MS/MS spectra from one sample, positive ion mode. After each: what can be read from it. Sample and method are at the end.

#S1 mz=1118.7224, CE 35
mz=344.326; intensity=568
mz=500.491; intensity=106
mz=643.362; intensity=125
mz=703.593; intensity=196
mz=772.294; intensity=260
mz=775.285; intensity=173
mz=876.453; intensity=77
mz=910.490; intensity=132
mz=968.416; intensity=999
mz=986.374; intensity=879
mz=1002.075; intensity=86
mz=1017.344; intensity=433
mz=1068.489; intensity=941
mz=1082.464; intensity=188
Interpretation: Best ion formula, uncertain: C60H96N9O11+. This ion alone may not settle the call. Much of the strong signal is not assigned to this ion. RT = 852 s

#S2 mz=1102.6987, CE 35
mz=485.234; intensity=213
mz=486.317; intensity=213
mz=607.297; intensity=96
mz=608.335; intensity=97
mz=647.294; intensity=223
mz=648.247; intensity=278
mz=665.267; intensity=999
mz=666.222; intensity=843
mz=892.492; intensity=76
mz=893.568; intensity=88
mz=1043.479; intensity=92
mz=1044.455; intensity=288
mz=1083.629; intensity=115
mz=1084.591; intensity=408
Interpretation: Tentatively Aureobasidin A, CCC(C)C1NC(=O)C2CCCN2C(=O)C(Cc2ccccc2)N(C)C(=O)C(Cc2ccccc2)NC(=O)C(C(C)C)N(C)C(=O)C(C(C)CC)OC(=O)C(C(C)(C)O)N(C)C(=O)C(CC(C)C)NC(=O)C(C(C)C)N(C)C1=O or a related isomer (C60H92N8O11, [M+H]+). What was isolated is the M+1 isotope of that ion. Estimated probability 0.52. RT = 853 s

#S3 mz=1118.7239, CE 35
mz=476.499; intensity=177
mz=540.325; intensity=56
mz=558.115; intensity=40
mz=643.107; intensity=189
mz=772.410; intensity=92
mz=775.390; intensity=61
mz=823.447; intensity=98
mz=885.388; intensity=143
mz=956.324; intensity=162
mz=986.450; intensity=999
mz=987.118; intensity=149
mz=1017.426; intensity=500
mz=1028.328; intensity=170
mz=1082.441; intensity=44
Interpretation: Best ion formula, uncertain: C60H96N9O11+. This scan alone may not settle the call. Much of the strong signal is not assigned to this ion. RT = 854 s

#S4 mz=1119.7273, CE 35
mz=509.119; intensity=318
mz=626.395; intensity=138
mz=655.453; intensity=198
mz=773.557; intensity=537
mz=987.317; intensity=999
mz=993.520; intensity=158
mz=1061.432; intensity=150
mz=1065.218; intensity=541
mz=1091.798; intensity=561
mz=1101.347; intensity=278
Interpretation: Best ion formula, uncertain: C60H96N9O11+. What was isolated is the M+1 isotope of that ion. RT = 854 s

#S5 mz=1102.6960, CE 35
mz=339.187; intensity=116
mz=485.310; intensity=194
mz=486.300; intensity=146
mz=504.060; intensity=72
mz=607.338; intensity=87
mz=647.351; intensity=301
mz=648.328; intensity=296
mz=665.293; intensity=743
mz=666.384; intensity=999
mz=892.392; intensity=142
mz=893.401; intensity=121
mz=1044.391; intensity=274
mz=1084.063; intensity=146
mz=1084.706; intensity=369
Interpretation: Tentatively Aureobasidin A, CCC(C)C1NC(=O)C2CCCN2C(=O)C(Cc2ccccc2)N(C)C(=O)C(Cc2ccccc2)NC(=O)C(C(C)C)N(C)C(=O)C(C(C)CC)OC(=O)C(C(C)(C)O)N(C)C(=O)C(CC(C)C)NC(=O)C(C(C)C)N(C)C1=O or a related isomer (C60H92N8O11, [M+H]+). What was isolated is the M+1 isotope of that ion. Estimated probability 0.52. RT = 855 s

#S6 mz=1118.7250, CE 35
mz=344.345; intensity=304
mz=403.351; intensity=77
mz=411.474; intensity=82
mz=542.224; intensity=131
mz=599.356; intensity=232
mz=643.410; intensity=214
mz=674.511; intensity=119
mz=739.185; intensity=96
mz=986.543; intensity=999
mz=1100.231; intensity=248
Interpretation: Best ion formula, uncertain: C60H96N9O11+. This scan alone may not settle the call. Much of the strong signal is not assigned to this ion. RT = 856 s

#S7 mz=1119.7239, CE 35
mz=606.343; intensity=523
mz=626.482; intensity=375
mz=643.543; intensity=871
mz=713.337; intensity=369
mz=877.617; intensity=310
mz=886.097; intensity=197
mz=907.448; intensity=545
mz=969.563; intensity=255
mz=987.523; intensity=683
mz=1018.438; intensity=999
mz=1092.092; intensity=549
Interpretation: Best ion formula, uncertain: C60H96N9O11+. What was isolated is the M+1 isotope of that ion. RT = 856 s

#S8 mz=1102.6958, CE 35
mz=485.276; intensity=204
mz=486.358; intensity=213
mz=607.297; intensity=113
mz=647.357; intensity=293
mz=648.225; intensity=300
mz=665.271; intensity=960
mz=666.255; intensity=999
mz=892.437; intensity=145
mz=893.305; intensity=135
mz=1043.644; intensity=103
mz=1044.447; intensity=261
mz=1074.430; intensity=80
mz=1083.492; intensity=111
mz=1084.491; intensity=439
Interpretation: Tentatively Aureobasidin A, CCC(C)C1NC(=O)C2CCCN2C(=O)C(Cc2ccccc2)N(C)C(=O)C(Cc2ccccc2)NC(=O)C(C(C)C)N(C)C(=O)C(C(C)CC)OC(=O)C(C(C)(C)O)N(C)C(=O)C(CC(C)C)NC(=O)C(C(C)C)N(C)C1=O or a related isomer (C60H92N8O11, [M+H]+). What was isolated is the M+1 isotope of that ion. Estimated probability 0.52. RT = 857 s

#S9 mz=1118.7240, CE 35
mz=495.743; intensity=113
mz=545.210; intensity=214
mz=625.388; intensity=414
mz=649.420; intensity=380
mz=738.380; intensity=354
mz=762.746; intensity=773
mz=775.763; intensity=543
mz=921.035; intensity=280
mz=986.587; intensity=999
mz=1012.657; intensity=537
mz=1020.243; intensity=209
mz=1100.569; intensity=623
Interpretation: Best ion formula, uncertain: C60H96N9O11+. This scan alone may not settle the call. RT = 859 s

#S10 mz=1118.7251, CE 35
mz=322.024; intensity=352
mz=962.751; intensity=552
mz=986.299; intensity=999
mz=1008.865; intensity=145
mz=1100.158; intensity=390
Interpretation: Best ion formula, uncertain: C60H96N9O11+. This scan alone may not settle the call. Much of the strong signal is not assigned to this ion. RT = 862 s

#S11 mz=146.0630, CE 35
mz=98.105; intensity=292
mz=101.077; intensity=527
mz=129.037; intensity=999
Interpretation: Best ion formula, uncertain: C6H12NOS+. Estimated probability 0.69. RT = 863 s.
Peaks: m/z 129.037 C6H9OS+ (NH3 lost)

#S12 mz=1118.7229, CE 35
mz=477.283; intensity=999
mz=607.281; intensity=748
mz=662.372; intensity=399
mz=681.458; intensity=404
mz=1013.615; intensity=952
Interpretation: Likely Aureobasidin A, CCC(C)C1NC(=O)C2CCCN2C(=O)C(Cc2ccccc2)N(C)C(=O)C(Cc2ccccc2)NC(=O)C(C(C)C)N(C)C(=O)C(C(C)CC)OC(=O)C(C(C)(C)O)N(C)C(=O)C(CC(C)C)NC(=O)C(C(C)C)N(C)C1=O or a close isomer (C60H92N8O11, [M+NH4]+). This scan alone may not settle the call. Estimated probability 0.74. RT = 863 s.
Candidates for C60H92N8O11 [M+NH4]+, with the chance of each: Aureobasidin A, CCC(C)C1NC(=O)C2CCCN2C(=O)C(Cc2ccccc2)N(C)C(=O)C(Cc2ccccc2)NC(=O)C(C(C)C)N(C)C(=O)C(C(C)CC)OC(=O)C(C(C)(C)O)N(C)C(=O)C(CC(C)C)NC(=O)C(C(C)C)N(C)C1=O (0.74) | something else (0.26)

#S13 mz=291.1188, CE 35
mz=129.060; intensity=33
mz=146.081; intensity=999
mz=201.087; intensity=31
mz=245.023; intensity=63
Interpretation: Best ion formula, uncertain: C11H19N2O7+. Estimated probability 0.51. RT = 865 s.
Peaks: m/z 146.081 C6H12NO3+

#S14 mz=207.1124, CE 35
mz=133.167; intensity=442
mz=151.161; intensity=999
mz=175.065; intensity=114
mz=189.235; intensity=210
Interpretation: Best ion formula, uncertain: C11H15N2O2+. This ion alone may not settle the call. Much of the strong signal is not assigned to this ion. RT = 880 s

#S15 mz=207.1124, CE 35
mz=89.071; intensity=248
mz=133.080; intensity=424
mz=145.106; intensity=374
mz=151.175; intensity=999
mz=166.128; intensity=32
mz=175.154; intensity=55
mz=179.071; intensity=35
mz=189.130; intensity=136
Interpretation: Best ion formula, uncertain: C11H15N2O2+. This ion alone may not settle the call. Much of the strong signal is not assigned to this ion. RT = 882 s

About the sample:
Species named by the depositors: Brassica oleracea var. capitata
Mass spectrometer: LTQ-FT (Thermo Fisher Scientific)
Sample: cultivar: K7-705; tissue: leaf; organism: Brassica oleracea var. capitata
Title: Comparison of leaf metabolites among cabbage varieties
